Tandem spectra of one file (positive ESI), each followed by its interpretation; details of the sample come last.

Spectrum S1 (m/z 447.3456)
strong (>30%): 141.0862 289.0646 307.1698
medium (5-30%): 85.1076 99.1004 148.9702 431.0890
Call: C28H47O4+; most likely C28H46O4 as [M+H]+. No structure assigned. Much of the strong signal is not assigned to this ion. Eluted at 58.4 min.

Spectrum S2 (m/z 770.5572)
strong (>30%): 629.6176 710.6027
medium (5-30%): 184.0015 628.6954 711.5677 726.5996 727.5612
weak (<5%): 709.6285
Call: Tentative composition C41H80NNaO8P+. The selected precursor is its M+2 isotope peak. Eluted at 58.5 min.

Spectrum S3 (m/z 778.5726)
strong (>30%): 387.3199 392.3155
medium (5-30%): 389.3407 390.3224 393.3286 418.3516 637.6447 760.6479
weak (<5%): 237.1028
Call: Tentative composition C45H81NO7P+. A better scan would help confirm this. Estimated probability 0.73. Eluted at 58.6 min.
Annotated peaks: 389.3407 C26H45O2+; 392.3155 C24H42NO3+

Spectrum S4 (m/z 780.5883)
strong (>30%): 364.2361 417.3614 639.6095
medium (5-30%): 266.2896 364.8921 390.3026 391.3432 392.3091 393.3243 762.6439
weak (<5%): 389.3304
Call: Ion formula C45H83NO7P+; adduct and structure open. Likely class: Glycerophospholipids. A better scan would help confirm this. Estimated probability 0.96. Eluted at 58.9 min.
Annotated peaks: 417.3614 C27H47NO2+•; 639.6095 C44H79O2+ (loss of CH4NO5P)

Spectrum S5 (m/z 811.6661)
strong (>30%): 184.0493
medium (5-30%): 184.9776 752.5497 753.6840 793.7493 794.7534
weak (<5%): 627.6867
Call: Probably SM 42:3;O2, C47H91N2O6P, as [M+H]+. A better scan would help confirm this. Estimated probability 0.80. Eluted at 58.9 min.

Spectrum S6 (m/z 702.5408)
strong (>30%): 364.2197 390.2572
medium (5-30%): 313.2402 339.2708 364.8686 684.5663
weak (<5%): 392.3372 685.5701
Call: C39H77NO7P+; most likely C39H76NO7P as [M+H]+. No structure assigned. A better scan would help confirm this. Estimated probability 0.92. Eluted at 59.1 min.

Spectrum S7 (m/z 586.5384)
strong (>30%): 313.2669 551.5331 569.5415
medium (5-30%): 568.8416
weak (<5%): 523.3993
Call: Tentative composition C35H72NO5+. A better scan would help confirm this. Much of the strong signal is not assigned to this ion. Eluted at 59.6 min.

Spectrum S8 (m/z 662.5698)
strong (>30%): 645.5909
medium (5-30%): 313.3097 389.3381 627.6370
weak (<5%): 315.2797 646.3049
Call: Ion formula C41H76NO5+; adduct and structure open. A better scan would help confirm this. Much of the strong signal is not assigned to this ion. Eluted at 59.6 min.

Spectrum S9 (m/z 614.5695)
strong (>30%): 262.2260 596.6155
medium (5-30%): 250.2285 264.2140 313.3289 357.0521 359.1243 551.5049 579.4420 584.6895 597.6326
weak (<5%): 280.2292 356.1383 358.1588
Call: Tentative composition C37H76NO5+. Much of the strong signal is not assigned to this ion. Eluted at 59.6 min.

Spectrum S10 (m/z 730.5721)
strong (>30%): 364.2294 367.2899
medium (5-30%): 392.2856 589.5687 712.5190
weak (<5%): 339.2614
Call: Ion formula C41H81NO7P+; adduct and structure open. A better scan would help confirm this. Eluted at 59.7 min.

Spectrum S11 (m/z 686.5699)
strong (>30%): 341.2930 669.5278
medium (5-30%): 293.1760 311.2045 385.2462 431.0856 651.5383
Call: Ion formula C43H76NO5+; adduct and structure open. A better scan would help confirm this. Estimated probability 0.98. Eluted at 59.7 min.
Annotated peaks: 293.1760 C17H25O4+

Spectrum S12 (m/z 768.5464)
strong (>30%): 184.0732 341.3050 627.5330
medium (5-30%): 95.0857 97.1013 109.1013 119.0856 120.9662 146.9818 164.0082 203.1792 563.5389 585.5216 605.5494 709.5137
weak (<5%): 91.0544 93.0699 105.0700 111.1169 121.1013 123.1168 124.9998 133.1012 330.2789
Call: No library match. Formula: undetermined. Fragments with one fitting formula: 119.0856 C9H11+, 109.1013 C8H13+, 97.1013 C7H13+, 95.0857 C7H11+. Eluted at 59.8 min.

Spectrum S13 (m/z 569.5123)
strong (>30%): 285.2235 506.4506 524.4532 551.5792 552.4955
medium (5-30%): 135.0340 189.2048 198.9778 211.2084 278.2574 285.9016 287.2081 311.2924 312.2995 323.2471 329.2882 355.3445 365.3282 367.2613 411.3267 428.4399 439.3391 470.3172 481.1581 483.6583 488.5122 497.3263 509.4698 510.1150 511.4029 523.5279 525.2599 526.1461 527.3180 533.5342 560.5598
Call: Tentative composition C35H69O5+. A better scan would help confirm this. Much of the strong signal is not assigned to this ion. Eluted at 59.8 min.

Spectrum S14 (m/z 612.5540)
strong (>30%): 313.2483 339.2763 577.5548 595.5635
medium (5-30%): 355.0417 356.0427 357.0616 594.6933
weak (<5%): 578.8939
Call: Ion formula C37H74NO5+; adduct and structure open. A better scan would help confirm this. Much of the strong signal is not assigned to this ion. Eluted at 59.9 min.

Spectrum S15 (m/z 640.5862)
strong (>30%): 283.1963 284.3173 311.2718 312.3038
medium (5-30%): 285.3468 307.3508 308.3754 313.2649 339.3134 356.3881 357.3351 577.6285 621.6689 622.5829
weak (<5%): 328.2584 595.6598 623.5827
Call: Tentative composition C39H78NO5+. Eluted at 60.0 min.

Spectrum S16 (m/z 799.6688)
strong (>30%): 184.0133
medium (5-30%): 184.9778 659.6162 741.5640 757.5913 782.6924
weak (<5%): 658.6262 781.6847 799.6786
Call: A weak lead: SM 41:2;O2, C46H91N2O6P, [M+H]+. Another ion of the same compound would help confirm this. Estimated probability 0.66. Eluted at 60.0 min.
Annotated peaks: 658.6262 C40H85NO3P+ (loss of C6H7NO3)

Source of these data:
Organism: Mus musculus
MS platform: LTQ Orbitrap Velos Pro
Study design: Lipidomics of mouse lung after infection with wild-type or mutant H7N9 influenza virus, compared with mock inoculation. Lungs were collected at 1, 2, 4 and 7 days after infection with about 5 biological replicates per group.
Material: lung
Method: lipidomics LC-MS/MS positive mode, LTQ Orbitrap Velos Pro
Time: 7 days
Dataset: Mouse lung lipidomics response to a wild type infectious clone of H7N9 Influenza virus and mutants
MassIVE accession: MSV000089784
